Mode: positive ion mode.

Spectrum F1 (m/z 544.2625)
- vs >70%: 70.066 [C4H8N+]
- s 30-70%: 374.157 [C15H24N3O8+]	227.103 [C10H15N2O4+]	199.108 [C9H15N2O3+]
- m 10-30%: 259.093 [C10H15N2O6+]	72.081 [C4H10N+]	129.103 [C6H13N2O+]
- w <10%: 84.081 [C5H10N+]	241.083 [C10H13N2O5+]	141.103 [C7H13N2O+]	86.097 [C5H12N+]	169.098 [C8H13N2O2+]	277.103	375.161	187.109
Annotation: Tentatively CC(NC(=O)C(N)C(C)C)C(=O)N1CCCC1C(=O)NC(CCC(=O)O)C(=O)NC(CCC(=O)O)C(=O)O or a related isomer (C23H37N5O10, [M+H]+). Confidence 0.61. RT = 26 s.
Possible structures for C23H37N5O10 [M+H]+ (probability): CC(NC(=O)C(N)C(C)C)C(=O)N1CCCC1C(=O)NC(CCC(=O)O)C(=O)NC(CCC(=O)O)C(=O)O: 0.61 | CC(N)C(=O)NC(C(=O)N1CCCC1C(=O)NC(CCC(=O)O)C(=O)NC(CCC(=O)O)C(=O)O)C(C)C (in silico): 0.05 | other: 0.34

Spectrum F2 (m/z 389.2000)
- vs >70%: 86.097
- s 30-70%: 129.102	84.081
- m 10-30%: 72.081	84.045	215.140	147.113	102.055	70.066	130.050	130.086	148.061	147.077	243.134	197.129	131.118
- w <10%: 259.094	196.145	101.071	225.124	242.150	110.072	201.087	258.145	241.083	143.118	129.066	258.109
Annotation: Low-mass fragments fit 148.061 C5H10NO4+, 147.113 C6H15N2O2+, 147.077 C5H11N2O3+, 143.118 C7H15N2O+, 131.118 C6H15N2O+, 130.086 C6H12NO2+, 130.050 C5H8NO3+, 129.102 C6H13N2O+, 129.066 C5H9N2O2+, 110.072 C5H8N3+, 102.055 C4H8NO2+, 101.071 C4H9N2O+, 86.097 C5H12N+, 84.081 C5H10N+, 84.045 C4H6NO+, 72.081 C4H10N+, 70.066 C4H8N+. RT = 27 s

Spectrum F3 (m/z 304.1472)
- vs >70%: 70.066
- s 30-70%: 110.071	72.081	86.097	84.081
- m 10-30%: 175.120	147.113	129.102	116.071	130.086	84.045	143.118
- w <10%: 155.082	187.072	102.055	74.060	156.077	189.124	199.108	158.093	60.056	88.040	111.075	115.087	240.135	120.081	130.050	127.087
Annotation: Low-mass fragments fit 147.113 C6H15N2O2+, 130.086 C6H12NO2+, 129.102 C6H13N2O+, 127.087 C6H11N2O+, 120.081 C8H10N+, 116.071 C5H10NO2+, 115.087 C5H11N2O+, 110.071 C5H8N3+, 102.055 C4H8NO2+, 88.040 C3H6NO2+, 86.097 C5H12N+, 84.081 C5H10N+, 84.045 C4H6NO+, 74.060 C3H8NO+, 72.081 C4H10N+, 70.066 C4H8N+. RT = 27 s

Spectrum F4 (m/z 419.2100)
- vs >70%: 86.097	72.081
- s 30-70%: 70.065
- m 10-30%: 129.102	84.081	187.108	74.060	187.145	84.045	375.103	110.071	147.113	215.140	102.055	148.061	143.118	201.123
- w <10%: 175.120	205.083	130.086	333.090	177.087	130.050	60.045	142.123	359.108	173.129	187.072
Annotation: Low-mass fragments fit 173.129 C8H17N2O2+, 148.061 C5H10NO4+, 147.113 C6H15N2O2+, 143.118 C7H15N2O+, 142.123 C8H16NO+, 130.086 C6H12NO2+, 130.050 C5H8NO3+, 129.102 C6H13N2O+, 110.071 C5H8N3+, 102.055 C4H8NO2+, 86.097 C5H12N+, 84.081 C5H10N+, 84.045 C4H6NO+, 74.060 C3H8NO+, 72.081 C4H10N+, 70.065 C4H8N+, 60.045 C2H6NO+. RT = 27 s

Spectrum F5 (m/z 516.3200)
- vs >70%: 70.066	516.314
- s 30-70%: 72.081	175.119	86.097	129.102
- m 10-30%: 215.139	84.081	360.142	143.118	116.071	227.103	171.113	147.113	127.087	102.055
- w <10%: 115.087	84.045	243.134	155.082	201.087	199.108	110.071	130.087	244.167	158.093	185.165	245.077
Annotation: Low-mass fragments fit 171.113 C8H15N2O2+, 158.093 C6H12N3O2+, 155.082 C7H11N2O2+, 147.113 C6H15N2O2+, 143.118 C7H15N2O+, 130.087 C6H12NO2+, 129.102 C6H13N2O+, 127.087 C6H11N2O+, 116.071 C5H10NO2+, 115.087 C5H11N2O+, 110.071 C5H8N3+, 102.055 C4H8NO2+, 86.097 C5H12N+, 84.081 C5H10N+, 84.045 C4H6NO+, 72.081 C4H10N+, 70.066 C4H8N+. RT = 27 s

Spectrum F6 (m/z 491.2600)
- vs >70%: 159.092 [C10H11N2+]	129.103 [C6H13N2O+]
- s 30-70%: 84.081 [C5H10N+]	86.097 [C5H12N+]	147.113 [C6H15N2O2+]	491.263 [precursor]	84.045 [C4H6NO+]	72.081 [C4H10N+]
- m 10-30%: 70.066 [C4H8N+]	74.060 [C3H8NO+]	130.087 [C6H12NO2+]	186.124 [C8H16N3O2+]	201.124 [C9H17N2O3+]
- w <10%: 101.071 [C4H9N2O+]	102.055 [C4H8NO2+]	333.193 [C17H25N4O3+]	88.039 [C3H6NO2+]	170.060 [C11H8NO+]	175.120 [C6H15N4O2+]	147.077 [C5H11N2O3+]	173.095	214.120	115.087 [C5H11N2O+]	110.071 [C5H8N3+]	473.251 [C23H33N6O5+ loss of H2O]	217.082 [C8H13N2O5+]	56.050 [C3H6N+]	231.099
Annotation: Ion formula probably C23H35N6O6+. This ion alone may not settle the call. Confidence 0.67. RT = 28 s

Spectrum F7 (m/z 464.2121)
- vs >70%: 464.211 [precursor]
- s 30-70%: 367.160 [C14H24N4NaO6+ loss of C5H7NO]
- m 10-30%: 70.066 [C4H8N+]	175.120 [C6H15N4O2+]	337.148 [C13H22N4NaO5+]
- w <10%: 296.122	86.097 [C5H12N+]	434.201 [C18H29N5NaO6+ loss of CH2O]	104.053	273.120 [C10H17N4O5+]	72.081 [C4H10N+]	321.154 [C13H22N4NaO4+]	129.102 [C6H13N2O+]	84.081 [C5H10N+]	158.093 [C6H12N3O2+]	84.045 [C4H6NO+]	120.081 [C8H10N+]	116.071 [C5H10NO2+]	146.064	136.062 [C5H6N5+]	102.055 [C4H8NO2+]	110.071 [C5H8N3+]	98.060 [C5H8NO+]	217.134 [C13H17N2O+]	112.087 [C5H10N3+]	266.111 [C7H16N5O6+]	203.150	88.039 [C3H6NO2+]
Annotation: C19H31N5NaO7+; most likely C19H31N5O7 as [M+Na]+. No structure assigned. Confidence 0.75. RT = 30 s.
Possible structures for C19H31N5O7 [M+Na]+ (probability): CC(NC(=O)C1CCCN1C(=O)C(C)NC(=O)C(N)CO)C(=O)N1CCCC1C(=O)O (in silico): 0.08 | CC(N)C(=O)NC(CO)C(=O)N1CCCC1C(=O)NC(C)C(=O)N1CCCC1C(=O)O (in silico): 0.05 | other: 0.87

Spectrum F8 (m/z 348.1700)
- vs >70%: 86.097 [C5H12N+]
- s 30-70%: 70.066 [C4H8N+]	173.129 [C8H17N2O2+]	72.081 [C4H10N+]	129.102 [C6H13N2O+]	348.170 [precursor]	175.119 [C6H15N4O2+]
- m 10-30%: 84.081 [C5H10N+]	84.045 [C4H6NO+]	158.093 [C6H12N3O2+]	201.124 [C9H17N2O3+]	147.113 [C6H15N2O2+]	110.072 [C5H8N3+]	74.060 [C3H8NO+]	146.064 [C6H12NOS+]	104.053 [C4H10NS+]	116.071 [C5H10NO2+]	130.087 [C6H12NO2+]
- w <10%: 203.103 [C8H15N2O4+]	88.040 [C3H6NO2+]	60.045 [C2H6NO+]	87.100	136.076 [C8H10NO+]	231.099	60.056	148.061 [C5H10NO4+]	219.134 [C9H19N2O4+]	136.062
Annotation: Ion formula probably C13H26N5O4S+. Confidence 0.68. RT = 30 s

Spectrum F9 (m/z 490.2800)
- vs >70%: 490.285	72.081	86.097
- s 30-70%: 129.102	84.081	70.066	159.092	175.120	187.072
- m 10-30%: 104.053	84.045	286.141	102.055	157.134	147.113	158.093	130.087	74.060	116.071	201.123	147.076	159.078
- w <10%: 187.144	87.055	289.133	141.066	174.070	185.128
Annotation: Low-mass fragments fit 159.092 C10H11N2+, 157.134 C8H17N2O+, 147.113 C6H15N2O2+, 147.076 C5H11N2O3+, 141.066 C6H9N2O2+, 130.087 C6H12NO2+, 129.102 C6H13N2O+, 116.071 C5H10NO2+, 102.055 C4H8NO2+, 87.055 C3H7N2O+, 86.097 C5H12N+, 84.081 C5H10N+, 84.045 C4H6NO+, 74.060 C3H8NO+, 72.081 C4H10N+, 70.066 C4H8N+. RT = 30 s

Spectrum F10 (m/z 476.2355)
- vs >70%: 72.081 [C4H10N+]	86.097 [C5H12N+]
- s 30-70%: 70.066 [C4H8N+]	129.102 [C6H13N2O+]	84.045 [C4H6NO+]	201.122	173.129 [C8H17N2O2+]	84.081 [C5H10N+]
- m 10-30%: 101.071 [C4H9N2O+]	247.129 [C10H19N2O5+]	74.060 [C3H8NO+]	148.061 [C5H10NO4+]	102.055 [C4H8NO2+]	229.118 [C10H17N2O4+]	258.109 [C10H16N3O5+]	259.094 [C10H15N2O6+]
- w <10%: 147.112 [C6H15N2O2+]	241.084	155.081 [C7H11N2O2+]	130.086 [C6H12NO2+]	60.045 [C2H6NO+]	215.140 [C10H19N2O3+]	130.051 [C5H8NO3+]	129.066 [C5H9N2O2+]	187.108 [C8H15N2O3+]	183.113 [C9H15N2O2+]	187.072 [C7H11N2O4+]	171.149 [C9H19N2O+]
Annotation: Ion formula probably C19H34N5O9+. This ion alone may not settle the call. Confidence 0.75. RT = 30 s

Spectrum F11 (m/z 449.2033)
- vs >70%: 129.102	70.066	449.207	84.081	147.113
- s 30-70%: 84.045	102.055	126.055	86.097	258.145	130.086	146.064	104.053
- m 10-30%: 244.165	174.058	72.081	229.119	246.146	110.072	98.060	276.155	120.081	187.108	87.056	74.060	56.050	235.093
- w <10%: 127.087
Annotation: Low-mass fragments fit 147.113 C6H15N2O2+, 130.086 C6H12NO2+, 129.102 C6H13N2O+, 127.087 C6H11N2O+, 126.055 C6H8NO2+, 120.081 C8H10N+, 110.072 C5H8N3+, 102.055 C4H8NO2+, 98.060 C5H8NO+, 87.056 C3H7N2O+, 86.097 C5H12N+, 84.081 C5H10N+, 84.045 C4H6NO+, 74.060 C3H8NO+, 72.081 C4H10N+, 70.066 C4H8N+, 56.050 C3H6N+. Formula candidates: C21H29N4O7+ (87% of fragment height). RT = 31 s

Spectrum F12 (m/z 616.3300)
- vs >70%: 70.066 [C4H8N+]
- s 30-70%: 169.134 [C9H17N2O+]	616.330 [precursor]	147.113 [C6H15N2O2+]	129.103 [C6H13N2O+]	343.236
- m 10-30%: 256.094	84.081 [C5H10N+]	197.129 [C10H17N2O2+]	72.081 [C4H10N+]	130.086 [C6H12NO2+]
- w <10%: 169.061 [C7H9N2O3+]	246.182 [C11H24N3O3+]	86.097 [C5H12N+]	246.109 [C9H16N3O5+]	353.145	112.039 [C5H6NO2+]	60.045 [C2H6NO+]	201.123	274.103 [C10H16N3O6+]	130.050 [C5H8NO3+]	175.120 [C6H15N4O2+]	215.140 [C10H19N2O3+]	84.044 [C4H6NO+]	325.377	99.056 [C4H7N2O+]	101.107 [C5H13N2+]	127.037
Annotation: C26H46N7O10+; most likely C26H45N7O10 as [M+H]+. No structure assigned. Class: Polypeptides. Confidence 0.90. RT = 31 s.
Possible structures for C26H45N7O10 [M+H]+ (probability): CC(=O)NC(CO)C(=O)NCC(=O)NC(CO)C(=O)N1CCCC1C(=O)NC(C(=O)NC(CCCCN)C(=O)O)C(C)C (in silico): 0.20 | other: 0.80

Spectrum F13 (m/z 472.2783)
- vs >70%: 70.066 [C4H8N+]
- s 30-70%: 244.166 [C11H22N3O3+]	129.103 [C6H13N2O+]	84.081 [C5H10N+]
- m 10-30%: 86.097 [C5H12N+]	472.279 [precursor]	147.113 [C6H15N2O2+]	72.081 [C4H10N+]	245.114 [C10H17N2O5+]	201.124 [C9H17N2O3+]	187.108 [C8H15N2O3+]	126.092 [C7H12NO+]	130.086 [C6H12NO2+]
- w <10%: 226.156 [C11H20N3O2+]	183.113 [C9H15N2O2+]	200.139 [C9H18N3O2+]	115.087 [C5H11N2O+]	110.072 [C5H8N3+]	141.102 [C7H13N2O+]	215.139 [C10H19N2O3+]	136.062 [C5H6N5+]	228.134 [C10H18N3O3+]	84.044 [C4H6NO+]	226.119	102.055	183.149	175.121	169.135
Annotation: C21H38N5O7+; most likely C21H37N5O7 as [M+H]+. No structure assigned. This scan alone may not settle the call. Confidence 0.88. RT = 31 s

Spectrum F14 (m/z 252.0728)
- vs >70%: 252.073 [precursor]
- s 30-70%: 162.078 [C7H8N5+ loss of C2H2O4]	136.062 [C5H6N5+]	192.052 [C7H6N5O2+ loss of C2H4O2]
- m 10-30%: 188.057 [C8H6N5O+ loss of CH2O2 + H2O]	206.068 [C8H8N5O2+ loss of CH2O2]	234.063 [C9H8N5O3+ loss of H2O]
- w <10%: 86.097	84.081	136.076	70.066	120.081	129.103	148.062 [C6H6N5+]	72.081	110.072 [C5H8N3+]	172.953
Annotation: Tentatively 2-(9H-purin-6-ylamino)butanedioic acid, O=C(O)CC(Nc1ncnc2[nH]cnc12)C(=O)O (C9H9N5O4, [M+H]+). Class: Carboxylic acids and derivatives. Confidence 0.69. RT = 32 s.
Possible structures for C9H9N5O4 [M+H]+ (probability): 2-(9H-purin-6-ylamino)butanedioic acid, O=C(O)CC(Nc1ncnc2[nH]cnc12)C(=O)O: 0.69 | other: 0.31

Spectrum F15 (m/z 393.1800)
- vs >70%: 70.066 [C4H8N+]
- m 10-30%: 212.103 [C9H14N3O3+]	84.081 [C5H10N+]	129.103 [C6H13N2O+]	72.081 [C4H10N+]	86.097 [C5H12N+]
- w <10%: 85.029 [C4H5O2+]	136.076 [C8H10NO+]	296.124 [C13H18N3O5+ loss of C2H11NOS]	110.072 [C5H8N3+]	167.082 [C8H11N2O2+]	279.098	120.081 [C8H10N+]	84.045 [C4H6NO+]	262.072	171.065
Annotation: Ion formula probably C15H29N4O6S+. This spectrum alone may not be enough to confirm it. Confidence 0.53. RT = 33 s

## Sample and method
Organism or sample type: Mus musculus
Acquired on: Q Exactive
Material: ileum
Method: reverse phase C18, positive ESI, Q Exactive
Extract: methanol-water (1:1)
Dataset: ABX 3D Mouse Plates 1-16
